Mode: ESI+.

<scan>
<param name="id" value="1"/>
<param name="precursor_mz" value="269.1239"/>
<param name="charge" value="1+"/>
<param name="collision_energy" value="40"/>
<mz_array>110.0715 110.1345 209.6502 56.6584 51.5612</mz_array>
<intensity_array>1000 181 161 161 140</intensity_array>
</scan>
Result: [M+H]+ of C11H16N4O4; best candidate, uncertain: N-Acetyl-L-carnosine, CC(=O)NCCC(=O)NC(Cc1cnc[nH]1)C(=O)O. A better scan would help confirm this. Estimated probability 0.54. Retention 1.7 min.
Peak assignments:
110.0715 C5H8N3+
Chance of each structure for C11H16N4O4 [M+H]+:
0.54 N-Acetyl-L-carnosine, CC(=O)NCCC(=O)NC(Cc1cnc[nH]1)C(=O)O
0.05 Hydroxyprolyl-Histidine, O=C(O)C(Cc1cnc[nH]1)NC(=O)C1CC(O)CN1
0.41 other

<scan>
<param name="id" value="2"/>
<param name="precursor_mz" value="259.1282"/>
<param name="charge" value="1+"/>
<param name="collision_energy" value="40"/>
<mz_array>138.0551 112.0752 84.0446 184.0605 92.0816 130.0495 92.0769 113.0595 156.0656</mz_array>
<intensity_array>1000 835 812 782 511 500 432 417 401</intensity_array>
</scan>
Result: Tentative composition C11H19N2O5+. Likely class: Carboxylic acids and derivatives. Estimated probability 0.90. Retention 1.7 min.
Peak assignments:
84.0446 C4H6NO+
112.0752 C6H10NO+
113.0595 C6H9O2+
130.0495 C5H8NO3+
138.0551 C7H8NO2+
156.0656 C7H10NO3+
184.0605 C8H10NO4+ (loss of C3H9NO)
Chance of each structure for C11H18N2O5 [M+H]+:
0.07 CC(O)C(NC(=O)CCC(=O)NC1CC1)C(=O)O (in silico)
0.06 CC(=O)CCCC(=O)NC(CCC(N)=O)C(=O)O (in silico)
0.03 2-[3-(cyclopropylamino)propanoylamino]pentanedioic acid, O=C(O)CCC(NC(=O)CCNC1CC1)C(=O)O
0.84 other

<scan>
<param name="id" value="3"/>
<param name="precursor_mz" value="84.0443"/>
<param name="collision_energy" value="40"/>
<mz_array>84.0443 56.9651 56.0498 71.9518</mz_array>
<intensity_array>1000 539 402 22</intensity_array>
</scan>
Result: Ion formula C4H6NO+; adduct and structure open. Possibly formed in the source. Retention 1.8 min.

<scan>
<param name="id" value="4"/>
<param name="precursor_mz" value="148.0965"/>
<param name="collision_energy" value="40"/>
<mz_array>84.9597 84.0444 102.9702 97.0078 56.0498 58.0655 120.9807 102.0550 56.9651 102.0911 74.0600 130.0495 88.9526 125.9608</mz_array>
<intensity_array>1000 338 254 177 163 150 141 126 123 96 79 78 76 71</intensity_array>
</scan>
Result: Ion formula C6H14NO3+; adduct and structure open. Some main peaks are unassigned, so the spectrum may be mixed. Retention 1.8 min.

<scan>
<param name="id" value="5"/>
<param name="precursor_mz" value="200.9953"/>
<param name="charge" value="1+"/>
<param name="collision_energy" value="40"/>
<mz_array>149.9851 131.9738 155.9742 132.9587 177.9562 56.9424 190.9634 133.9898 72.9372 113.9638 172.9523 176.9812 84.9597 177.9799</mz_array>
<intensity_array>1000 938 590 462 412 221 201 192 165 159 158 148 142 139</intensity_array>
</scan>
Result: Likely inorganic or metal-containing ion. Estimated probability 0.80. The spectrum may be mixed. Retention 1.7 min.

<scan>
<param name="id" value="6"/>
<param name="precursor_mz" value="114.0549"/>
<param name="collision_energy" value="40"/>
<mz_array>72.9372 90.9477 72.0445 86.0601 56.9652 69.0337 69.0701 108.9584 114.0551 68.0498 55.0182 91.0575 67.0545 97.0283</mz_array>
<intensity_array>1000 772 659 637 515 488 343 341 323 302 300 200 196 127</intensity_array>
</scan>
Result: Ion C5H8NO2+, likely [M+H]+ of C5H7NO2; structure open. The spectrum may be mixed. Retention 1.9 min.

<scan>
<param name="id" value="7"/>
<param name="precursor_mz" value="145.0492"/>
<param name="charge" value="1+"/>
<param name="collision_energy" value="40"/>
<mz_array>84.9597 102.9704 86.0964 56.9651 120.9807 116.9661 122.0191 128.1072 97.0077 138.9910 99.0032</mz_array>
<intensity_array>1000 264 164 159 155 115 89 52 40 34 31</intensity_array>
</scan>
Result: No annotation. The spectrum may be mixed. Retention 1.9 min.

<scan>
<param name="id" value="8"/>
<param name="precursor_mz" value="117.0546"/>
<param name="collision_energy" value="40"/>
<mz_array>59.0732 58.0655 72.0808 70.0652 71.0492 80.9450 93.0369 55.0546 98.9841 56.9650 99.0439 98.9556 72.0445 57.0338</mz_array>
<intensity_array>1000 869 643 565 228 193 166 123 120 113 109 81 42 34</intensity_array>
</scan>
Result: Unknown. The spectrum may be mixed. Retention 1.8 min.

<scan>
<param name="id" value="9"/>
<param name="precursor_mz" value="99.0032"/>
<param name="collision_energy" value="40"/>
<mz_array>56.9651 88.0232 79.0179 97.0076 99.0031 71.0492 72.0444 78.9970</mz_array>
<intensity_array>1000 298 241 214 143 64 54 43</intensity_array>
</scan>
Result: No confident match or formula. The spectrum may be mixed. Retention 1.9 min.

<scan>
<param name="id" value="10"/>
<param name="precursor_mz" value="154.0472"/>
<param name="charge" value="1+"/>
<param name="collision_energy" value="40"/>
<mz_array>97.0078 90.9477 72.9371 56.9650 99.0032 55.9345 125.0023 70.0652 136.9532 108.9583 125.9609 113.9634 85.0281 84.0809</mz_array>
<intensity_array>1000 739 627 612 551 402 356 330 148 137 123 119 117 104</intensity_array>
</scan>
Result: Ion formula C5H9NNaO3+; adduct and structure open. Another ion of the same compound would help confirm this. Some main peaks are unassigned, so the spectrum may be mixed. Retention 1.9 min.

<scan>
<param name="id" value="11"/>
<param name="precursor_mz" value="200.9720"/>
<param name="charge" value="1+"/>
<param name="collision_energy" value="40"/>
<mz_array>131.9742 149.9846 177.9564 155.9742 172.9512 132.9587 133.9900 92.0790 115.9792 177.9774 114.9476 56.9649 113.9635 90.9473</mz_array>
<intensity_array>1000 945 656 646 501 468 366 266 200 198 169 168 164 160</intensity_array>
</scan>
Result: Likely inorganic or metal-containing ion. Estimated probability 0.80. The spectrum may be mixed. Retention 1.6 min.

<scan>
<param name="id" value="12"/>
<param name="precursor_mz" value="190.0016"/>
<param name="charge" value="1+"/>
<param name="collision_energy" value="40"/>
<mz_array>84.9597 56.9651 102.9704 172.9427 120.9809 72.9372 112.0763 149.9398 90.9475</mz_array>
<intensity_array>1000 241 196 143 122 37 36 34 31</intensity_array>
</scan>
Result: Likely inorganic or metal-containing ion. Estimated probability 0.80. Retention 1.6 min.

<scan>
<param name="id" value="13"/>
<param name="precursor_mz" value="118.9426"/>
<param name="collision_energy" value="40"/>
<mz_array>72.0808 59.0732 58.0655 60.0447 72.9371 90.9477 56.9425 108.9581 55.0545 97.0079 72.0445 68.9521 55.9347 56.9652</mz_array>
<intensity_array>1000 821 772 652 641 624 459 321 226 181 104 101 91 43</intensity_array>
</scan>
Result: Reads as iron adduct ion (FeCH3O3+). A better scan would help confirm this. Estimated probability 0.95. Retention 1.7 min.

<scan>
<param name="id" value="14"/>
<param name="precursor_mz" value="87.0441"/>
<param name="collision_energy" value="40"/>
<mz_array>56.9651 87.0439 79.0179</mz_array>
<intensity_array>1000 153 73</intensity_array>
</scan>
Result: Tentative composition C4H7O2+. Some main peaks are unassigned, so the spectrum may be mixed. Retention 1.8 min.

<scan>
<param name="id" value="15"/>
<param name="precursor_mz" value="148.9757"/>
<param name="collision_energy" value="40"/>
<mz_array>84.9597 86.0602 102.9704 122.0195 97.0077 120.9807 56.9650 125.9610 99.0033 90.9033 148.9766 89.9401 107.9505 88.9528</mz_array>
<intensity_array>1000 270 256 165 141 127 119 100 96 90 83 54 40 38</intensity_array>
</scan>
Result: Likely inorganic or metal-containing ion. Estimated probability 0.80. Retention 1.7 min.

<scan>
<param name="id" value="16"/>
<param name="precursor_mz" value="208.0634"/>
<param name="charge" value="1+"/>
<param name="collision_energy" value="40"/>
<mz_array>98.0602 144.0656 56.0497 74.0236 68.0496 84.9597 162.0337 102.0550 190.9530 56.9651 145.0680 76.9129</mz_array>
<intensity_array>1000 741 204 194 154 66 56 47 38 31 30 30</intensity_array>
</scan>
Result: [M+H]+ of C7H13NO4S; best candidate, uncertain: N-Acetylmethionine sulfoxide, CC(=O)NC(CCS(C)=O)C(=O)O. Estimated probability 0.55. Retention 1.8 min.
Peak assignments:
56.0497 C3H6N+
68.0496 C4H6N+
74.0236 C2H4NO2+
98.0602 C5H8NO+
102.0550 C4H8NO2+
144.0656 C6H10NO3+ (loss of CH4OS)
Chance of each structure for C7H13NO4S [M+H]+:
0.55 N-Acetylmethionine sulfoxide, CC(=O)NC(CCS(C)=O)C(=O)O
0.45 other

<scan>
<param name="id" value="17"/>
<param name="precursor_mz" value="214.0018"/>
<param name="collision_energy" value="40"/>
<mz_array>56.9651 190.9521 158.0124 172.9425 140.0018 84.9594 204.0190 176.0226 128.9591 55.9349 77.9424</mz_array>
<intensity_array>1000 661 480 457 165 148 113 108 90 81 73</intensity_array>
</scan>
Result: Likely inorganic or metal-containing ion. Estimated probability 0.80. Retention 1.8 min.

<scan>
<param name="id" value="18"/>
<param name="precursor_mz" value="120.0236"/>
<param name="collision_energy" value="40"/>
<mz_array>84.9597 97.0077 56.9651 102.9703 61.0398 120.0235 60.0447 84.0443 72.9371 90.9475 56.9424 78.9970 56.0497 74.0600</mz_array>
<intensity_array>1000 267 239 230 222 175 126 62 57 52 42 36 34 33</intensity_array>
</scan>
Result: Likely inorganic or metal-containing ion. Estimated probability 0.80. The spectrum may be mixed. Retention 1.8 min.

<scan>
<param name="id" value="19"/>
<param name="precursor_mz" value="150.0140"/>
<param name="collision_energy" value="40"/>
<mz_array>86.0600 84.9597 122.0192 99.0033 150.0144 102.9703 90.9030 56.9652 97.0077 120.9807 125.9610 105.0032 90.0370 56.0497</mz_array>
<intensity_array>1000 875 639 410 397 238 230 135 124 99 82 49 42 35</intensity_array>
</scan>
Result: Likely inorganic or metal-containing ion. A better scan would help confirm this. Estimated probability 0.78. The spectrum may be mixed. Retention 1.8 min.

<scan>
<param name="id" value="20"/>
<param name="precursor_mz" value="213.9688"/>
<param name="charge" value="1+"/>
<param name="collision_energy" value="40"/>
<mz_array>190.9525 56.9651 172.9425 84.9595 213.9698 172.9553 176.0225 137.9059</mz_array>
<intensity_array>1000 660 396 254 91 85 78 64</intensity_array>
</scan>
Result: Likely inorganic or metal-containing ion. Estimated probability 0.80. Retention 1.8 min.

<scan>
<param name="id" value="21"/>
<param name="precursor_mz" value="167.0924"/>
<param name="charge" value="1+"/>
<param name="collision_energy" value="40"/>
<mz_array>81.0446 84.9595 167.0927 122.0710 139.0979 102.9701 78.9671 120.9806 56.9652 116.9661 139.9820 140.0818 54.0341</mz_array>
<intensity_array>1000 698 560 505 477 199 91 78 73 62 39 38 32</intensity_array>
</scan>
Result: [M+H]+ of C7H10N4O; best candidate, uncertain: 4-amino-5-formamidomethyl-2-methylpyrimidine, Cc1ncc(CNC=O)c(N)n1. A better scan would help confirm this. Estimated probability 0.51. Retention 1.7 min.
Peak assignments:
81.0446 C4H5N2+ (loss of C3H6N2O)
122.0710 C6H8N3+ (loss of CH3NO)
139.0979 C6H11N4+ (loss of CO)
167.0927 C7H11N4O+ (precursor)
Chance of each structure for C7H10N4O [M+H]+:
0.51 4-amino-5-formamidomethyl-2-methylpyrimidine, Cc1ncc(CNC=O)c(N)n1
0.49 other

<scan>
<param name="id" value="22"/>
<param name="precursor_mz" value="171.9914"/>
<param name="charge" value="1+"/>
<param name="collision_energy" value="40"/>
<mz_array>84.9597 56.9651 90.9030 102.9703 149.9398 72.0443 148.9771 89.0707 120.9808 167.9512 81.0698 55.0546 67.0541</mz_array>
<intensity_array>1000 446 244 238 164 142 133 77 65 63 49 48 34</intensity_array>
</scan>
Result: Likely inorganic or metal-containing ion. Estimated probability 0.80. Retention 1.9 min.

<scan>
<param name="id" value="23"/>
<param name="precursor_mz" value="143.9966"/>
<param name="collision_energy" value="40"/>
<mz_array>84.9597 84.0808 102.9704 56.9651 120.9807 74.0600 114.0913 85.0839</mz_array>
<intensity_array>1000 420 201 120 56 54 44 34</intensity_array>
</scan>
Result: Likely inorganic or metal-containing ion. A better scan would help confirm this. Estimated probability 0.78. Retention 1.7 min.

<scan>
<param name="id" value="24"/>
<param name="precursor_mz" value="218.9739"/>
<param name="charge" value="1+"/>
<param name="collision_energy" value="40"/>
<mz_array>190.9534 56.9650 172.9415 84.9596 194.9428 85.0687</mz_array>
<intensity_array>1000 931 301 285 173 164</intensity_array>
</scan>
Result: Likely inorganic or metal-containing ion. Estimated probability 0.80. Retention 1.7 min.

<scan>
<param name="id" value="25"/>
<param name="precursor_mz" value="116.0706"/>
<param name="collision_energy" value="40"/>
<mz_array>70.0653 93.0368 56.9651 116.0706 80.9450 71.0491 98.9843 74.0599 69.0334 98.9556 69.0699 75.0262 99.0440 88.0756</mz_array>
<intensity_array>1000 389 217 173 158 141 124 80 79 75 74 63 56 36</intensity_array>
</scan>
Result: Tentative composition C5H10NO2+. Estimated probability 0.66. Retention 1.8 min.
Peak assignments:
69.0334 C4H5O+ (loss of CH5NO)
70.0653 C4H8N+ (loss of CH2O2)
71.0491 C4H7O+ (loss of CH3NO)
74.0599 C3H8NO+ (loss of C2H2O)
99.0440 C5H7O2+ (loss of NH3)
116.0706 C5H10NO2+ (precursor)

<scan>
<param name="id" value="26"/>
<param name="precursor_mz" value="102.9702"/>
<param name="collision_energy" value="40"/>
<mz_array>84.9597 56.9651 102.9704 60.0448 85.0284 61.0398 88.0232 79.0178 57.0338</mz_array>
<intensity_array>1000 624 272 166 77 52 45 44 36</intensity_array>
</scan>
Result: Reads as calcium adduct ion (CaC2H2NNa+). Estimated probability 0.59. Retention 1.7 min.

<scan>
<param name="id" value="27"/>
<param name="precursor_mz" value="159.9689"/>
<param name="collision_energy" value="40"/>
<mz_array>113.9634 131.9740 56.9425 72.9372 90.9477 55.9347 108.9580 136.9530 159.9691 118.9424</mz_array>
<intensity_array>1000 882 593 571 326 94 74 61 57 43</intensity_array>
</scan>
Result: Likely inorganic or metal-containing ion. Estimated probability 0.80. Retention 1.7 min.

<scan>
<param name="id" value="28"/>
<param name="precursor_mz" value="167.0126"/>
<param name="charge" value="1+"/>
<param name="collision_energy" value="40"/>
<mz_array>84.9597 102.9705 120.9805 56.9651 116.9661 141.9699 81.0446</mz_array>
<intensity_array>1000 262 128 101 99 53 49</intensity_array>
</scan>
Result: Reads as calcium adduct ion (CaC5H7N2O2+). Estimated probability 0.75. Retention 1.7 min.

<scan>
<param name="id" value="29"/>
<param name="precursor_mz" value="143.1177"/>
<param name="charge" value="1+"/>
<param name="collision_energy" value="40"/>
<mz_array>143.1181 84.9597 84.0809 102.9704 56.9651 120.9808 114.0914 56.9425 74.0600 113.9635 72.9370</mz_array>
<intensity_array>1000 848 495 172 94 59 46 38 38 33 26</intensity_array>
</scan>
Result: Tentative composition C7H15N2O+. This spectrum alone may not be enough to confirm it. Retention 1.8 min.

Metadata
Sample origin: Canis lupus familiaris
MS platform: Thermo Q Exactive Orbitrap
Material: serum
Sample: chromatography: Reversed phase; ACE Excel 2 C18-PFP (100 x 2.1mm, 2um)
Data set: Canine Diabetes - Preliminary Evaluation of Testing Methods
